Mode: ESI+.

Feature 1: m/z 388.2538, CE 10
[319.0480,4]
[347.0172,4]
[347.0434,7]
[347.8174,4]
[365.0538,15]
[365.8281,9]
[371.2273,100] = C16H35O9+ (loss of NH3)
[372.2309,10]
[388.2543,60] = precursor
Assignment: Likely Octaethylene glycol, OCCOCCOCCOCCOCCOCCOCCOCCO (C16H34O9, [M+NH4]+). Likely class: Organooxygen compounds. A better scan would help confirm this.
Ranked candidates for C16H34O9 [M+NH4]+: 85% Octaethylene glycol, OCCOCCOCCOCCOCCOCCOCCOCCO; 15% none of these

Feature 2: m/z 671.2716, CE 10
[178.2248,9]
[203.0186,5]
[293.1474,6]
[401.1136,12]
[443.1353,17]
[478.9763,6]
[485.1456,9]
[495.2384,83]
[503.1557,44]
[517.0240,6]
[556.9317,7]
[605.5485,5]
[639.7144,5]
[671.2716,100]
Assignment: Ranked ion formulas (unconfirmed): C36H39N4O9+ (score 0.09, explains 57%). Losses from the precursor: C6H8O6 to 495.2384.

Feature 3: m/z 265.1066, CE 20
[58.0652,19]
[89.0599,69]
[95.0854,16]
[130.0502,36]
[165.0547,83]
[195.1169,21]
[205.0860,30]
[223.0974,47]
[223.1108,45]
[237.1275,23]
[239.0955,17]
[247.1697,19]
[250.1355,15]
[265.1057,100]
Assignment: Losses from the precursor: C2H4O2 to 205.0860. By mass alone: 130.0502 C5H8NO3+, 95.0854 C7H11+, 89.0599 C4H9O2+, 58.0652 C3H8N+. Possible markers: 89.0599 (polyethylene glycol unit).

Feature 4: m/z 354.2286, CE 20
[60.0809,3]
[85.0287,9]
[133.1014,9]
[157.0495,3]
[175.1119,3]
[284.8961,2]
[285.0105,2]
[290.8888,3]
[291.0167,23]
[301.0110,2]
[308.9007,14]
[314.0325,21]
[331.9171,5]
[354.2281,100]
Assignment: Ion formula C19H32NO5+; adduct and structure open. A better scan would help confirm this.

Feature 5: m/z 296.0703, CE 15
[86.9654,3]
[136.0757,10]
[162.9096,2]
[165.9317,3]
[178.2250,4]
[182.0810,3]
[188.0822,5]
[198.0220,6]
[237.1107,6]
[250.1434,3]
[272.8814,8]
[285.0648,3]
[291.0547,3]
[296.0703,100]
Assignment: C12H13N3O4S, seen as [M+H]+; assigned to Acetyl-sulfamethoxazole, CC(=O)Nc1ccc(S(=O)(=O)Nc2cc(C)on2)cc1.

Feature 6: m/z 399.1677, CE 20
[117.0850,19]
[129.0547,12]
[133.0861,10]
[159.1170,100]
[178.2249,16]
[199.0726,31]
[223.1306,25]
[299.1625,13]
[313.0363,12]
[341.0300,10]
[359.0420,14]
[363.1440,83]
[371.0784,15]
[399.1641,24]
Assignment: By mass alone: 159.1170 C12H15+, 133.0861 C6H13O3+, 129.0547 C6H9O3+.

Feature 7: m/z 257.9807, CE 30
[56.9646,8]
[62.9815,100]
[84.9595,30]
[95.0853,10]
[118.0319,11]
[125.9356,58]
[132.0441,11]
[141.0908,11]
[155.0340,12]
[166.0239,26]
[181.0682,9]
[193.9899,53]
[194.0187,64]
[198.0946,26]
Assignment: No annotation.

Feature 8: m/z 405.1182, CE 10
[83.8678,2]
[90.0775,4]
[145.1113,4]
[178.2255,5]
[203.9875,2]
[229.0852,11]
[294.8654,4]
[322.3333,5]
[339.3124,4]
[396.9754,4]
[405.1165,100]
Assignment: Ion formula probably C20H21O9+.

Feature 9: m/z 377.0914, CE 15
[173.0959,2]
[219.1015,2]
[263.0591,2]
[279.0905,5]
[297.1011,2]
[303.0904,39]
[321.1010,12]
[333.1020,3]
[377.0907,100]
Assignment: Likely metal adduct ion.

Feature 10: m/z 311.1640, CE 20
[89.0599,6]
[133.0864,7]
[243.0094,5]
[245.0262,10]
[247.0267,22]
[248.0251,7]
[265.1592,46] = C19H21O+ (loss of CH2O2)
[267.1753,17] = C19H23O+ (loss of CO2)
[269.0114,6]
[270.0426,44]
[271.0411,6]
[283.1697,100] = C19H23O2+ (loss of CO)
[307.0493,18]
[311.1649,45] = precursor
Assignment: Ion formula probably C20H23O3+.

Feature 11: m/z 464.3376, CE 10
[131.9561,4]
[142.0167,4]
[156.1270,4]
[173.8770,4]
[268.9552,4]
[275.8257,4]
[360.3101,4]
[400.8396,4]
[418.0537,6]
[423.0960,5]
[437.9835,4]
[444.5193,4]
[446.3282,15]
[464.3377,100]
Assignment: Ion formula probably C27H46NO5+.

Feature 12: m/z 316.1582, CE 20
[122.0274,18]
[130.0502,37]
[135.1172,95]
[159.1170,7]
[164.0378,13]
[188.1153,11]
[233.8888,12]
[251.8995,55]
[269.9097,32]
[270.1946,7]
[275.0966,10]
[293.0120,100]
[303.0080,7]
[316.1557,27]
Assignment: By mass alone: 159.1170 C12H15+, 135.1172 C10H15+, 130.0502 C5H8NO3+.

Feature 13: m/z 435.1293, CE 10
[259.0968,100] = C15H15O4+ (loss of C6H8O6)
[317.1966,5]
[435.1292,22] = precursor
Assignment: Likely formula C21H22O10 ([M+H]+, ion C21H23O10+). A better scan would help confirm this.
Ranked candidates for C21H22O10 [M+H]+: 9% COc1ccc(C=Cc2cc(O)cc(O)c2)cc1OC1OC(C(=O)O)C(O)C(O)C1O; 5% COc1ccc(C=Cc2cc(O)cc(OC3OC(C(=O)O)C(O)C(O)C3O)c2)cc1O; 86% none of these

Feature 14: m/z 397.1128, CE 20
[139.0391,6] = C7H7O3+
[221.0809,100] = C12H13O4+ (loss of C6H8O6)
[221.1148,9]
Assignment: Ion formula probably C18H21O10+.

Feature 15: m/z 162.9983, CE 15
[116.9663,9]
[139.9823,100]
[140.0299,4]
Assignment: Likely inorganic or metal-containing ion.

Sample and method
Study organism: Homo sapiens
Dataset: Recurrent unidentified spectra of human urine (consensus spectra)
